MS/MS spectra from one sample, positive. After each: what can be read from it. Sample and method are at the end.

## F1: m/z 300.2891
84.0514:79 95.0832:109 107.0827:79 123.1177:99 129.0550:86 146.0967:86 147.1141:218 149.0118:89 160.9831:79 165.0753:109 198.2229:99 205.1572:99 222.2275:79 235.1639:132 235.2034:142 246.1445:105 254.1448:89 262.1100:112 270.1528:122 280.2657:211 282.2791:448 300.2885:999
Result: The ion is C18H38NO2+. Observed at 406 s.

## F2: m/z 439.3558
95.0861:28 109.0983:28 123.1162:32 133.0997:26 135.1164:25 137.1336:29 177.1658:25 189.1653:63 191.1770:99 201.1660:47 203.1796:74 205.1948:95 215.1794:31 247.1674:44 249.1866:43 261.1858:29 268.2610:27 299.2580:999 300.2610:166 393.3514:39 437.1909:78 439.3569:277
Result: The ion is C30H47O2+. A better scan would help confirm this. Much of the strong signal is not assigned to this ion. Observed at 408 s.

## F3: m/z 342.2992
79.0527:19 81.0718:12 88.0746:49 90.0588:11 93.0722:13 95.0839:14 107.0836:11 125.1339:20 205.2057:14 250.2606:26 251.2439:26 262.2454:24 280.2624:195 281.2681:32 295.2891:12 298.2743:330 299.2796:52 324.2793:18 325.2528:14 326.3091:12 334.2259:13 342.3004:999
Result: The ion is C20H40NO3+. A better scan would help confirm this. Observed at 410 s.
Peaks:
280.2624 C18H34NO+ loss of C2H6O2
298.2743 C18H36NO2+ loss of C2H4O
342.3004 C20H40NO3+ precursor
Possible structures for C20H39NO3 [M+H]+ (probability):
0.11 CCCCCCC=CCCCC(CCC(C(=O)O)C(C)O)CNC
0.03 4-(2-aminoethyl)-2-(1-hydroxyethyl)hexadec-9-enoic acid, CCCCCCC=CCCCCC(CCN)CC(C(=O)O)C(C)O
0.86 something else

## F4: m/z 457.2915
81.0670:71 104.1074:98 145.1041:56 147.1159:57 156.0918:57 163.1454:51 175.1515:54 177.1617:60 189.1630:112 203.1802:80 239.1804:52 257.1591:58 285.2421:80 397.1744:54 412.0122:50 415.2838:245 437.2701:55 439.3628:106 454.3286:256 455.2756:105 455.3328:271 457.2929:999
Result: Small ions: 104.1074 C5H14NO+. Commonly read as 104.1074 (choline), though other structures fit. Observed at 411 s.

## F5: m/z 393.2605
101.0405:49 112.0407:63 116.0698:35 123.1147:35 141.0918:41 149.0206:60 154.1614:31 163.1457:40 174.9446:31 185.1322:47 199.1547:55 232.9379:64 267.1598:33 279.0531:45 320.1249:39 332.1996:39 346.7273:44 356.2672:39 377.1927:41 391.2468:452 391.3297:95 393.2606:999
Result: Tentative composition C21H38NaO5+. A better scan would help confirm this. Observed at 413 s.

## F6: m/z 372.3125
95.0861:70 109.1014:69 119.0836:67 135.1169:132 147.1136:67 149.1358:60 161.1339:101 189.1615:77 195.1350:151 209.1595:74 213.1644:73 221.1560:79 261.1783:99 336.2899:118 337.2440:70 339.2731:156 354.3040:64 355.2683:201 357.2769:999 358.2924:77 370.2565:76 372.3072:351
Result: Small ions: 135.1169 C10H15+, 109.1014 C8H13+, 95.0861 C7H11+. Observed at 414 s.

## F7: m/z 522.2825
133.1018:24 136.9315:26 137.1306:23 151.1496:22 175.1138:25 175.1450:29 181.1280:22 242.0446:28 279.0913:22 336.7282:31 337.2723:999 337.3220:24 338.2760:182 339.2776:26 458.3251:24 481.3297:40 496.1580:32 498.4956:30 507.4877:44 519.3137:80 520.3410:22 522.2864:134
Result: Tentative composition C24H45NO9P+. Observed at 417 s.

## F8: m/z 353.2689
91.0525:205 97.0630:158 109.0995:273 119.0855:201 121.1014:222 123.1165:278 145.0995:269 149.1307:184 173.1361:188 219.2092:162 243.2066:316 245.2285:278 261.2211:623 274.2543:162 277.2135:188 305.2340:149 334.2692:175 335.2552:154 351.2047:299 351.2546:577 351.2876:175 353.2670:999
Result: Small ions: 123.1165 C9H15+, 121.1014 C9H13+, 119.0855 C9H11+. Observed at 418 s.

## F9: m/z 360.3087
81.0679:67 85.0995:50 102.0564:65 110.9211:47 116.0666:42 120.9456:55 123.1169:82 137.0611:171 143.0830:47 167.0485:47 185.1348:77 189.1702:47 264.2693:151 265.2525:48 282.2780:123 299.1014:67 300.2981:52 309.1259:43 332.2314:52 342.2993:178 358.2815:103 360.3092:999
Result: The ion is C20H42NO4+. A better scan would help confirm this. Observed at 421 s.

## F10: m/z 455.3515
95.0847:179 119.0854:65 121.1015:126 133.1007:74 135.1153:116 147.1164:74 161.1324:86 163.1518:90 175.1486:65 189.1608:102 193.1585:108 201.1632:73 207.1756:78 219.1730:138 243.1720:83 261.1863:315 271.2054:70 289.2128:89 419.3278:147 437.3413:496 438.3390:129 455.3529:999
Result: The ion is C30H47O3+. A better scan would help confirm this. Observed at 422 s.
Peaks:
95.0847 C7H11+
119.0854 C9H11+
121.1015 C9H13+
133.1007 C10H13+
147.1164 C11H15+
161.1324 C12H17+
175.1486 C13H19+
193.1585 C13H21O+
201.1632 C15H21+
271.2054 C19H27O+ loss of C11H20O2
437.3413 C30H45O2+ loss of H2O
455.3529 C30H47O3+ precursor

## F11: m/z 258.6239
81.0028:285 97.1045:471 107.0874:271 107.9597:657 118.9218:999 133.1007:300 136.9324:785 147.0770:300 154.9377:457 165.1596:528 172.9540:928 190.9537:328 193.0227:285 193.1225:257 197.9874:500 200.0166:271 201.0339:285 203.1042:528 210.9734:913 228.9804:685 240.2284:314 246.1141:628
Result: Likely inorganic or metal-containing ion. A better scan would help confirm this. Observed at 422 s.

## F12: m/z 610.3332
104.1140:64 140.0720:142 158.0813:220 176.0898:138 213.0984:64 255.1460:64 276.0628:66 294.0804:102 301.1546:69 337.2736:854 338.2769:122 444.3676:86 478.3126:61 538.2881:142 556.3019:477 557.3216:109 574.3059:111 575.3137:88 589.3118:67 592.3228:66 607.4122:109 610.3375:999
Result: Losses from the precursor: 3 H2O to 556.3019. Small ions: 158.0813 C7H12NO3+. Observed at 425 s.

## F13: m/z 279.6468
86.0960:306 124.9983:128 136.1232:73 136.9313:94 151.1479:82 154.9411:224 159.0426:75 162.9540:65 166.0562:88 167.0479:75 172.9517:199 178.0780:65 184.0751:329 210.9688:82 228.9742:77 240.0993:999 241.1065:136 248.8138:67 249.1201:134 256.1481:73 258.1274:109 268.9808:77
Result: Not annotated. Observed at 425 s.

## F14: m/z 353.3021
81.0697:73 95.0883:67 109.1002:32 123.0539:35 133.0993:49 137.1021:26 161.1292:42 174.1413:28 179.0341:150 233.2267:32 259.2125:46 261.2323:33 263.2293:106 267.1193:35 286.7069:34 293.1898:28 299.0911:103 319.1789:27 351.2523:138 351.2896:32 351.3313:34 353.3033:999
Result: Small ions: 81.0697 C6H9+. Observed at 427 s.

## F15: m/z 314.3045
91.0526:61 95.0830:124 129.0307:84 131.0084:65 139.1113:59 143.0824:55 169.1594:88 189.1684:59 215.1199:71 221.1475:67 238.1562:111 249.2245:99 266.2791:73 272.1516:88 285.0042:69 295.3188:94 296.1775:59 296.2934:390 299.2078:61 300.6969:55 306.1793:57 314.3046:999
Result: Tentative composition C19H40NO2+. Observed at 428 s.

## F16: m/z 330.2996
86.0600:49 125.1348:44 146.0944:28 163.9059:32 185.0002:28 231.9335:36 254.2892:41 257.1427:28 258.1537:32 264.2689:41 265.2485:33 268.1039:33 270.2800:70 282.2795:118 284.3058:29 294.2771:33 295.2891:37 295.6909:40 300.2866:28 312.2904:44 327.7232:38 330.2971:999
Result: Formula candidates: C19H40NO3+, score 0.74. If right, neutral C19H39NO3, [M+H]+. If C19H40NO3+: fragment formulas: 312.2904 C19H38NO2+, 282.2795 C18H36NO+, 270.2800 C17H36NO+, 264.2689 C18H34N+, 86.0600 C4H8NO+. Losses from the precursor: H2O to 312.2904, C2H4O2 to 270.2800. Observed at 428 s.

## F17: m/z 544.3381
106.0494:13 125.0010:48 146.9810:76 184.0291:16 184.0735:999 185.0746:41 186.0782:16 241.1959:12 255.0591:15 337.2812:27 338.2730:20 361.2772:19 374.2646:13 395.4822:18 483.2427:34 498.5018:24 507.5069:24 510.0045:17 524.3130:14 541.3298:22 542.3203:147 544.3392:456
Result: C28H51NO7P+; most likely C28H50NO7P as [M+H]+. No structure assigned. A better scan would help confirm this. Observed at 429 s.
Peaks:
184.0735 C5H15NO4P+
544.3392 C28H51NO7P+ precursor

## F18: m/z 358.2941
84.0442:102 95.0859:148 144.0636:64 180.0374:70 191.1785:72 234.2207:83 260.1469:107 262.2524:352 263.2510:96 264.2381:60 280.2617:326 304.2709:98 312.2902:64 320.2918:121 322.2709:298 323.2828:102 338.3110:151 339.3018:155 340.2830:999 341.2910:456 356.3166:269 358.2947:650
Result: The ion is C20H40NO4+. Observed at 437 s.

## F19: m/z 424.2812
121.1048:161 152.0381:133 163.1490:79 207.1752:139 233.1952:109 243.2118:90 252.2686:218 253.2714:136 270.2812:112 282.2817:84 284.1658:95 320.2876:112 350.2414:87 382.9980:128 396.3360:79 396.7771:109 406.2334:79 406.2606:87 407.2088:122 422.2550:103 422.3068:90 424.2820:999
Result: Tentative composition C20H43NO6P+. A better scan would help confirm this. Observed at 438 s.

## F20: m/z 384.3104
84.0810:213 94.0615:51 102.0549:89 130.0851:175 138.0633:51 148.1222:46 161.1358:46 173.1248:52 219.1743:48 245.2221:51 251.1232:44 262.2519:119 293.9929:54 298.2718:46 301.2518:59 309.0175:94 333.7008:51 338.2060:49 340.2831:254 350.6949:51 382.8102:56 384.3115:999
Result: Tentative composition C22H42NO4+. Observed at 442 s.

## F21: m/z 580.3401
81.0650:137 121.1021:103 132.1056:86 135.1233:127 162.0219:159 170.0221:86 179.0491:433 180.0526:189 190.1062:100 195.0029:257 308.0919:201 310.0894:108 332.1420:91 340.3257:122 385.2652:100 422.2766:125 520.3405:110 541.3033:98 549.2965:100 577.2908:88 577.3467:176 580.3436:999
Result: Tentative composition C30H50N3O6S+. A better scan would help confirm this. Observed at 443 s.
Peaks:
121.1021 C9H13+
162.0219 C5H8NO3S+
310.0894 C18H16NO2S+
332.1420 C17H22N3O2S+
385.2652 C27H33N2+ loss of C3H17NO6S
580.3436 C30H50N3O6S+ precursor
Possible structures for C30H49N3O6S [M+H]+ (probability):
0.24 CC(C)=CCCC(C)=CCCC(C)=CCCC(C)=CCNC(CCC(=O)NC(CS)C(=O)NCC(=O)O)C(=O)O
0.17 CC(C)=CCCC(C)=CCCC(C)=CCCC(C)=CCSCC(NC(=O)CCC(N)C(=O)O)C(=O)NCC(=O)O
0.59 something else

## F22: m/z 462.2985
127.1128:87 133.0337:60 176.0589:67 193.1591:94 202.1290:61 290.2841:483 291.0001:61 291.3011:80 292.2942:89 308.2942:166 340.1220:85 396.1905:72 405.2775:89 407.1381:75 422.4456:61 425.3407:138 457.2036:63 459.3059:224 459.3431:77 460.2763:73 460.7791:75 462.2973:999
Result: Tentative composition C23H45NO6P+. A better scan would help confirm this. Observed at 444 s.

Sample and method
Sample origin: Mus musculus
Mass spectrometer: maXis
Study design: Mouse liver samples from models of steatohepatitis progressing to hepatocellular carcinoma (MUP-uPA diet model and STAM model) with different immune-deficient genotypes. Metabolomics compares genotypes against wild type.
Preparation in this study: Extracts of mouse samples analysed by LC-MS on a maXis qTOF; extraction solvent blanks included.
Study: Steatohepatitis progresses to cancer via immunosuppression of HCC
